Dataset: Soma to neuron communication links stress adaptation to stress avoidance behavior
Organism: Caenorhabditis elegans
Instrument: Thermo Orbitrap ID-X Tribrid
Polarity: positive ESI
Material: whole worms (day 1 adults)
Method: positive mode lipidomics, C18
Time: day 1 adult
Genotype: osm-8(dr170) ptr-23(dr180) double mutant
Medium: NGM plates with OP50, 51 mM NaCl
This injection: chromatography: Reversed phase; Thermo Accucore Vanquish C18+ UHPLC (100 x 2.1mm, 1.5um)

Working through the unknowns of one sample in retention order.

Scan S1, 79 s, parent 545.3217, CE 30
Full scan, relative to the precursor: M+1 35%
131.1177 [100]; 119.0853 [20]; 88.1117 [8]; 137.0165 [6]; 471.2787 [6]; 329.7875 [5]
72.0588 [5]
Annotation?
Low-mass fragments fit 131.1177 C6H15N2O+, 119.0853 C9H11+, 88.1117 C5H14N+. Candidate ion formulas, none certain: C30H45N2O7+, score 0.44. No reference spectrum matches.

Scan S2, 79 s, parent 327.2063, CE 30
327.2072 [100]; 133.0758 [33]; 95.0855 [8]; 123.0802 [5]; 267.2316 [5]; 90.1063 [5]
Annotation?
Low-mass fragments fit 133.0758 C8H9N2+, 123.0802 C8H11O+, 95.0855 C7H11+. No formula scored well. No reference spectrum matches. The spectrum may be mixed.

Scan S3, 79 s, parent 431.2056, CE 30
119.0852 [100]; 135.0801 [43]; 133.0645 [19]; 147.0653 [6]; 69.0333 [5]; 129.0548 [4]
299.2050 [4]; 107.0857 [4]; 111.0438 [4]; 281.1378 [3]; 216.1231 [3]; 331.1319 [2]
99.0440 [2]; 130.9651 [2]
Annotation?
Best ion formula, uncertain: C24H31O7+. Confidence 0.58. The spectrum may be mixed.
Fragment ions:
147.0653 C6H11O4+
135.0801 C9H11O+
133.0645 C9H9O+
129.0548 C6H9O3+
119.0852 C9H11+
69.0333 C4H5O+
